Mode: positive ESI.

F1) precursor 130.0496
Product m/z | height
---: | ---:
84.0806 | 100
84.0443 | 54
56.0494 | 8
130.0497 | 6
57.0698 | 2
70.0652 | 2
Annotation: Losses from the precursor: CH2O2 to 84.0443. Main product ions: 84.0443 C4H6NO+, 56.0494 C3H6N+. Composition C5H8NO3+; not identified further. Some main peaks are unassigned, so the spectrum may be mixed. The spectrum may be mixed. RT 18.7 min. Energy setting: 50.

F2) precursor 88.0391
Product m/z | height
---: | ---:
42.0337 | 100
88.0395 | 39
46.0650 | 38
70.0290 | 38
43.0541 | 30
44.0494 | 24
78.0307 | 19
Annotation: Losses from the precursor: H2O to 70.0290, CH2O2 to 42.0337. By mass alone: 70.0290 C3H4NO+, 44.0494 C2H6N+, 42.0337 C2H4N+. No formula scored well. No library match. The spectrum may be mixed. RT 19.3 min. Energy setting: 50.

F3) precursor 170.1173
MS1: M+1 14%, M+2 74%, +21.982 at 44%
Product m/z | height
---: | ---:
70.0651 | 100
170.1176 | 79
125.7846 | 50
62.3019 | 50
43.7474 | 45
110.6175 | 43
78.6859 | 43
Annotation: Composition C9H16NO2+; not identified further. A better scan would help confirm this. Some main peaks are unassigned, so the spectrum may be mixed. RT 18.8 min. Energy setting: 50.

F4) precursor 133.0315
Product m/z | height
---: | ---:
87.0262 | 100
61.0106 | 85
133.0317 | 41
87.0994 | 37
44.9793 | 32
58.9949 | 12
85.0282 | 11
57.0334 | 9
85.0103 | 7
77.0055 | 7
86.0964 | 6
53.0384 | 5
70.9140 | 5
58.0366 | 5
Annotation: Losses from the precursor: CH2O2 to 87.0262. Fragments: 87.0262 C4H7S+, 61.0106 C2H5S+, 58.9949 C2H3S+, 44.9793 CHS+. Ion C5H9O2S+, likely [M+H]+ of C5H8O2S; structure open. Confidence 0.73. The spectrum may be mixed. RT 19.0 min. Energy setting: 50.
Ranked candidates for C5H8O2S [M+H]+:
  3-methylsulfanyloxolan-2-one, CSC1CCOC1=O 19%
  other 81%

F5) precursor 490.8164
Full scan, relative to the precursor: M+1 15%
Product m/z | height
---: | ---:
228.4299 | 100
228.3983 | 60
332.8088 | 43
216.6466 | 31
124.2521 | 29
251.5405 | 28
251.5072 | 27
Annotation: Reads as inorganic or metal-containing ion. A better scan would help confirm this. Confidence 0.78. RT 19.0 min. Energy setting: 50.

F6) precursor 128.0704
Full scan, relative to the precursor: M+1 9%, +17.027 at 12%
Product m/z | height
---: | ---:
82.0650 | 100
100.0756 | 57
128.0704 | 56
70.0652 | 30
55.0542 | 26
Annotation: Losses from the precursor: CO to 100.0756, CH2O2 to 82.0650. Fragment formulas: 100.0756 C5H10NO+, 82.0650 C5H8N+, 70.0652 C4H8N+, 55.0542 C4H7+. Ion C6H10NO2+, likely [M+H]+ of C6H9NO2; structure open. Confidence 0.84. RT 20.0 min. Energy setting: 50.

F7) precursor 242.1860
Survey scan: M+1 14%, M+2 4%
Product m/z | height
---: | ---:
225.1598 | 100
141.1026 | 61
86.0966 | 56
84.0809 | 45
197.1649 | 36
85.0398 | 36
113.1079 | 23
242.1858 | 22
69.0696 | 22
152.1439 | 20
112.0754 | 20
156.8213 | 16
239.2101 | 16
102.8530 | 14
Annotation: Losses from the precursor: NH3 to 225.1598, CH3NO to 197.1649. Fragments: 225.1598 C12H21N2O2+, 141.1026 C7H13N2O+, 86.0966 C5H12N+, 84.0809 C5H10N+. Ion C12H24N3O2+, likely [M+H]+ of C12H23N3O2; structure open. Confidence 0.74. RT 19.5 min. Energy setting: 50.
Ranked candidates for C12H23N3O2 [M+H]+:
  3-(4-aminobutyl)-6-(2-methylpropyl)piperazine-2,5-dione, CC(C)CC1NC(=O)C(CCCCN)NC1=O 34%
  3-(4-aminobutyl)-6-[(2S)-butan-2-yl]piperazine-2,5-dione, CCC(C)C1NC(=O)C(CCCCN)NC1=O (in silico) 12%
  other 54%

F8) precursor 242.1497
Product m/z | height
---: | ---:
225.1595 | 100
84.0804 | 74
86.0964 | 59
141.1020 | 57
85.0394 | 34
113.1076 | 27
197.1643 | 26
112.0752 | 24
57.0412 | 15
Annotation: Composition C11H20N3O3+; not identified further. This ion alone may not settle the call. Confidence 0.98. The spectrum may be mixed. RT 19.7 min. Energy setting: 50.

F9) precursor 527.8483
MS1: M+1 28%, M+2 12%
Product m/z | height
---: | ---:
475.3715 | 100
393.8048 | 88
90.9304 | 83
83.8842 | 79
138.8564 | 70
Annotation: Reads as inorganic or metal-containing ion. Confidence 0.65. RT 19.0 min. Energy setting: 50.

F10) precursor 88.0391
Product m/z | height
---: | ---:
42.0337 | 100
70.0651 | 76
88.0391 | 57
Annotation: Losses from the precursor: CH2O2 to 42.0337. Ion C3H6NO2+, likely [M+H]+ of C3H5NO2; structure open. Confidence 0.87. The spectrum may be mixed. RT 18.5 min. Energy setting: 50.
Ranked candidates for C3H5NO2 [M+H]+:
  Dehydroalanine, C=C(N)C(=O)O 17%
  aziridine-2-carboxylic acid, O=C(O)C1CN1 14%
  2-Oxazolidinone, O=C1NCCO1 12%
  other 57%

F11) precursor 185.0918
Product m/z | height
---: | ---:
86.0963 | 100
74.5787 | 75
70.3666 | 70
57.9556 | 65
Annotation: Composition C8H13N2O3+; not identified further. A better scan would help confirm this. Some main peaks are unassigned, so the spectrum may be mixed. The spectrum may be mixed. RT 20.0 min. Energy setting: 50.

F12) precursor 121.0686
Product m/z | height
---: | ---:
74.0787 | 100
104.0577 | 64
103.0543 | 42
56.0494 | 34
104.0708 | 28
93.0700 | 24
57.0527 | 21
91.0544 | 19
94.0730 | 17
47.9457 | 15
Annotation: Composition C4H10NO3+; not identified further. What was isolated is the M+1 isotope of that ion. The spectrum may be mixed. RT 18.2 min. Energy setting: 50.

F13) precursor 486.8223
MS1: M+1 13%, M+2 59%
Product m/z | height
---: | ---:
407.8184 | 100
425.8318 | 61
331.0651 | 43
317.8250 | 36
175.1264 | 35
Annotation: Reads as inorganic or metal-containing ion. Confidence 0.65. RT 18.3 min. Energy setting: 50.

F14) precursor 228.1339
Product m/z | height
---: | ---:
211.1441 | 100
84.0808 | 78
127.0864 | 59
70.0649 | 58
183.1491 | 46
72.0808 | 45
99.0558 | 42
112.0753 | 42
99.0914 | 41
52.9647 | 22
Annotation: Losses from the precursor: C5H7NO3 to 99.0914. Composition C10H18N3O3+; not identified further. This ion alone may not settle the call. Confidence 0.97. The spectrum may be mixed. RT 18.7 min. Energy setting: 50.

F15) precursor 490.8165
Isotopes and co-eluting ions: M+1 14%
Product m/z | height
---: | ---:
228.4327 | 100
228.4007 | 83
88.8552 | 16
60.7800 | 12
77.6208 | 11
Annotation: Reads as inorganic or metal-containing ion. A better scan would help confirm this. Confidence 0.78. RT 19.6 min. Energy setting: 50.

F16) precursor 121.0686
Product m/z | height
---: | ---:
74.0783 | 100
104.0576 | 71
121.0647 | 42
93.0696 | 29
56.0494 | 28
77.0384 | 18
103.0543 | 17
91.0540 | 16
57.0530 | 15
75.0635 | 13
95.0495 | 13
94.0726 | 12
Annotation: Composition C4H10NO3+; not identified further. What was isolated is the M+1 isotope of that ion. The spectrum may be mixed. RT 19.9 min. Energy setting: 50.

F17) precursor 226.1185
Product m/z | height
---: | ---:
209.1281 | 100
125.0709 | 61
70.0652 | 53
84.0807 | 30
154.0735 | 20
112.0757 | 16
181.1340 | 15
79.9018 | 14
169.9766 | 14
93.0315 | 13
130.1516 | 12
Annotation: Composition C10H16N3O3+; not identified further. This ion alone may not settle the call. Confidence 0.98. The spectrum may be mixed. RT 18.7 min. Energy setting: 50.

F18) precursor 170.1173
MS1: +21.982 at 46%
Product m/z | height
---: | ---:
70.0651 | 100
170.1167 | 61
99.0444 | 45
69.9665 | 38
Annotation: Ion C9H16NO2+, likely [M+H]+ of C9H15NO2; structure open. Confidence 0.85. RT 19.5 min. Energy setting: 50.

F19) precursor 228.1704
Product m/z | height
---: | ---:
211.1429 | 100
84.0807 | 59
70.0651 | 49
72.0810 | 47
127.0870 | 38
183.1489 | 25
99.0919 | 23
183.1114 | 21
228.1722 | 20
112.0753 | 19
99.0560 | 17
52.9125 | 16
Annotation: Losses from the precursor: NH3 to 211.1429. Fragment formulas: 183.1489 C10H19N2O+, 127.0870 C6H11N2O+, 99.0919 C5H11N2+, 84.0807 C5H10N+, 72.0810 C4H10N+, 70.0651 C4H8N+. Composition C11H22N3O2+; not identified further. Confidence 0.97. The spectrum may be mixed. RT 19.9 min. Energy setting: 50.

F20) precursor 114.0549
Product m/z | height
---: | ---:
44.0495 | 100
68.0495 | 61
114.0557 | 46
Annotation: Losses from the precursor: CH2O2 to 68.0495. Main product ions: 68.0495 C4H6N+, 44.0495 C2H6N+. Ion C5H8NO2+, likely [M+H]+ of C5H7NO2; structure open. Confidence 0.85. The spectrum may be mixed. RT 19.8 min. Energy setting: 50.
Ranked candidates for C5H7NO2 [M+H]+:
  1-Pyrroline-5-carboxylic acid, O=C(O)C1CCC=N1 11%
  Propargylglycine, C#CCC(N)C(=O)O 5%
  Acetic acid, 2-(prop-2-ynylamino)-, C#CCNCC(=O)O 5%
  other 79%

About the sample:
Instrument: Thermo Orbitrap Exploris 240
Run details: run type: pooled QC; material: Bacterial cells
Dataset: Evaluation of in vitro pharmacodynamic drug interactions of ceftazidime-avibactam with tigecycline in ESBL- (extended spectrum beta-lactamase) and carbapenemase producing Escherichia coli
